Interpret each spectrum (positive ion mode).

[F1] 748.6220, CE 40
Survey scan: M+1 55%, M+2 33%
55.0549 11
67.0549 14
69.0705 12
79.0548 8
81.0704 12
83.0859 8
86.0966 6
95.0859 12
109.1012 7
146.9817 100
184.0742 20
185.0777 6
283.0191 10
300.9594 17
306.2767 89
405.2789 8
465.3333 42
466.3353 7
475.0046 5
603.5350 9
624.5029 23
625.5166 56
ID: Small ions: 109.1012 C8H13+, 95.0859 C7H11+, 86.0966 C5H12N+, 83.0859 C6H11+, 81.0704 C6H9+, 79.0548 C6H7+, 69.0705 C5H9+, 67.0549 C5H7+, 55.0549 C4H7+. Retention time: 632 s.

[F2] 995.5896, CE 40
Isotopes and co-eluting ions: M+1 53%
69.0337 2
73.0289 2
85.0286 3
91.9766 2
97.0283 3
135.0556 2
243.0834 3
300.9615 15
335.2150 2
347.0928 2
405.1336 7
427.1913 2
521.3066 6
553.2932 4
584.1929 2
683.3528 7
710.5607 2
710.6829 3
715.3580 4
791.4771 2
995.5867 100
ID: Small ions: 85.0286 C4H5O2+, 73.0289 C3H5O2+, 69.0337 C4H5O+. Retention time: 632 s.

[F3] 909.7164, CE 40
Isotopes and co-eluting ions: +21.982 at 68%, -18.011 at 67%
67.0547 5 C5H7+
69.0704 2 C5H9+
71.0860 2 C5H11+
79.0547 3 C6H7+
81.0704 6 C6H9+
85.1015 1 C6H13+
91.0544 1 C7H7+
93.0702 3 C7H9+
95.0857 3 C7H11+
101.0744 3
101.0822 2
109.1011 2 C8H13+
121.1010 1 C9H13+
185.1728 1
286.9909 4
300.9745 9
335.2188 3 C18H32NaO4+
465.2326 1
490.0024 1
629.4774 1
710.5197 3
909.7150 100 C55H98NaO8+ (precursor)
ID: Best ion formula, uncertain: C55H98NaO8+. Retention time: 632 s.

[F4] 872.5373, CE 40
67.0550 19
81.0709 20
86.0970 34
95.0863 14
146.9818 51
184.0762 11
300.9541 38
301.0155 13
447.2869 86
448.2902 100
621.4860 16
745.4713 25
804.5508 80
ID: Small ions: 95.0863 C7H11+, 86.0970 C5H12N+, 67.0550 C5H7+. The spectrum may be mixed. Retention time: 632 s.

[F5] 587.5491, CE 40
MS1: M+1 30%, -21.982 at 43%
55.0550 1 C4H7+
57.0705 1 C4H9+
67.0549 1 C5H7+
69.0703 1 C5H9+
81.0702 1 C6H9+
95.0858 1 C7H11+
135.1163 1 C10H15+
282.2791 5 C18H36NO+
300.9424 1
300.9842 1
303.2682 1 C21H35O+
303.7705 2
304.2609 9 C18H35NNaO+
306.2775 1 C18H37NNaO+
445.4121 2 C27H54N2NaO+
519.2601 1
541.5034 1
587.5491 100 C36H72N2NaO2+ (precursor)
ID: Ion C36H72N2NaO2+, likely [M+Na]+ of C36H72N2O2; structure open. This ion alone may not settle the call. Retention time: 633 s.

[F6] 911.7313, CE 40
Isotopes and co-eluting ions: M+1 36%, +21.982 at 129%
67.0548 6 C5H7+
69.0703 2 C5H9+
71.0862 2 C5H11+
79.0548 1 C6H7+
81.0703 7 C6H9+
83.0859 2 C6H11+
85.1018 1 C6H13+
91.0068 1
91.0544 1 C7H7+
93.0702 2 C7H9+
95.0800 1
95.0857 5 C7H11+
107.0860 1 C8H11+
108.0829 1
109.1013 3 C8H13+
214.2382 13
300.6867 1
300.9719 3
337.2346 7 C18H34NaO4+
631.4916 2 C37H68NaO6+
655.4905 3 C39H68NaO6+
911.7285 100 C55H100NaO8+ (precursor)
ID: Best ion formula, uncertain: C55H100NaO8+. Retention time: 633 s.

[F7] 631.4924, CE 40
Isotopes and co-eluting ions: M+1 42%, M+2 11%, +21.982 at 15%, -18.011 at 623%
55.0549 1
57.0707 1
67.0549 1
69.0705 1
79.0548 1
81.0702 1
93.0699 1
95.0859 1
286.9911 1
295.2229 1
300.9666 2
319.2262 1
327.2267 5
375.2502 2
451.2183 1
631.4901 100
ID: Ion formula C37H68NaO6+; adduct and structure open. This scan alone may not settle the call. Retention time: 633 s.

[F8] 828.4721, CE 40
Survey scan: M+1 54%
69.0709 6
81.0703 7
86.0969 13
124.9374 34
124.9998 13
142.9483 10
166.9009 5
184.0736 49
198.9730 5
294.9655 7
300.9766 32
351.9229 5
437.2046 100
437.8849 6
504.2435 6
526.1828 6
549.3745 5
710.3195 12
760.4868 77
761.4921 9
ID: Small ions: 86.0969 C5H12N+, 81.0703 C6H9+. Retention time: 633 s.

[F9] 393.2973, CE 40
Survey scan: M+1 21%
57.0706 3 C4H9+
67.0547 1 C5H7+
71.0861 2 C5H11+
81.0704 2 C6H9+
83.0858 1 C6H11+
85.1016 1 C6H13+
95.0860 2 C7H11+
98.9845 4
109.1011 1 C8H13+
123.1162 1 C9H15+
155.0104 11
239.2371 2 C16H31O+
281.1728 1 C14H26NaO4+
300.9475 1
325.2123 2
393.2968 100 C22H42NaO4+ (precursor)
ID: Ion C22H42NaO4+, likely [M+Na]+ of C22H42O4; structure open. Retention time: 634 s.
Candidates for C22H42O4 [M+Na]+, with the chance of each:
- Dioctyl adipate, CCCCCCCCOC(=O)CCCCC(=O)OCCCCCCCC (22%)
- Di(2-ethylhexyl) adipate, CCCCC(CC)COC(=O)CCCCC(=O)OCC(CC)CCCC (6%)
- bis(6-methylheptyl) hexanedioate, CC(C)CCCCCOC(=O)CCCCC(=O)OCCCCCC(C)C (4%)
- something else (68%)

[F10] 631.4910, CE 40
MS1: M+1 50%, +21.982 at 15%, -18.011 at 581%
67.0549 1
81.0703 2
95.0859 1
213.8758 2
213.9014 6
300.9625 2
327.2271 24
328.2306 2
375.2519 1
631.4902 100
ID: Ion formula C37H68NaO6+; adduct and structure open. This scan alone may not settle the call. Retention time: 634 s.

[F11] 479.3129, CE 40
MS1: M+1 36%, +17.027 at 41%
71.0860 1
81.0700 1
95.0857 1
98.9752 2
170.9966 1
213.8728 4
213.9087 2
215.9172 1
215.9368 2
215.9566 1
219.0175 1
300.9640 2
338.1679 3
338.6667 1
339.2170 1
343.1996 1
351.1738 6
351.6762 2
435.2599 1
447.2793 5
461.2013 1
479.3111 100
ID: Small ions: 95.0857 C7H11+, 81.0700 C6H9+, 71.0860 C5H11+. Retention time: 634 s.

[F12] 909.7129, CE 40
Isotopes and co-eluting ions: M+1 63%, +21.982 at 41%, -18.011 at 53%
67.0549 5 C5H7+
69.0704 2 C5H9+
71.0864 1 C5H11+
79.0549 2 C6H7+
81.0706 5 C6H9+
83.0859 2 C6H11+
91.0549 2 C7H7+
93.0703 2 C7H9+
95.0862 4 C7H11+
101.0742 3
101.0822 2
107.0855 2 C8H11+
109.1016 1 C8H13+
121.1014 2 C9H13+
286.9908 3
300.9718 4
319.2253 1 C18H32NaO3+
335.2195 4 C18H32NaO4+
584.8051 1
613.4824 2
629.4723 1
909.7146 100 C55H98NaO8+ (precursor)
ID: Best ion formula, uncertain: C55H98NaO8+. Retention time: 634 s.

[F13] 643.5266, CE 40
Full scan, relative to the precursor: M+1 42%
55.0549 1 C4H7+
67.0550 1 C5H7+
69.0705 1 C5H9+
81.0700 1 C6H9+
95.0859 1 C7H11+
300.9333 1
300.9754 3
331.1881 1 C18H28NaO4+
339.2896 1 C21H39O3+
361.2722 1 C21H38NaO3+
643.5285 100 C39H72NaO5+ (precursor)
ID: Ion formula C39H72NaO5+; adduct and structure open. Retention time: 634 s.

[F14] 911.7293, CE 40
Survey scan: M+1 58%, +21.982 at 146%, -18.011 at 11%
67.0549 6 C5H7+
69.0705 3 C5H9+
71.0862 2 C5H11+
79.0548 2 C6H7+
81.0704 8 C6H9+
83.0860 2 C6H11+
85.1014 1 C6H13+
91.0544 2 C7H7+
93.0703 2 C7H9+
95.0860 6 C7H11+
105.0701 1 C8H9+
107.0852 1 C8H11+
109.1013 2 C8H13+
121.1012 2 C9H13+
135.1169 1 C10H15+
300.9493 3
300.9909 1
337.2352 8 C18H34NaO4+
631.4942 2
655.4912 3 C39H68NaO6+
711.5220 1 C42H72NaO7+
911.7303 100 C55H100NaO8+ (precursor)
ID: Best ion formula, uncertain: C55H100NaO8+. Retention time: 634 s.

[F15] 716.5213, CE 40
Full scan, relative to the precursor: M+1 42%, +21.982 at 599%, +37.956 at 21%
67.0549 6 C5H7+
98.0603 6 C5H8NO+
214.1139 22
306.2788 100 C20H36NO+
307.2812 5
ID: Ion C39H75NO8P+, likely [M+H]+ of C39H74NO8P; structure open. Retention time: 634 s.
Candidates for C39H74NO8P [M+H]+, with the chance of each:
- LNAPE 16:0/N-18:2, CCCCCC=CCC=CCCCCCCCC(=O)NCCOP(=O)(O)OCC(O)COC(=O)CCCCCCCCCCCCCCC (30%)
- CCCCCC=CCC=CCCCCCCCC(=O)NCCOP(=O)(O)OCC(COCCCCCCCCCCCCCC)OC(C)=O (8%)
- CCCCCC=CCC=CCCCCCCCCCCCCCCCC(=O)NCCOP(=O)(O)OCC(O)COC(=O)CCCCCCC (3%)
- something else (59%)

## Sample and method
Species: Triticum aestivum
Acquired on: Thermo Q Exactive HF-X Orbitrap
Method: positive polarity, C18
Strain: Zhoumai 22
Extract: 80% methanol
Material: grain
This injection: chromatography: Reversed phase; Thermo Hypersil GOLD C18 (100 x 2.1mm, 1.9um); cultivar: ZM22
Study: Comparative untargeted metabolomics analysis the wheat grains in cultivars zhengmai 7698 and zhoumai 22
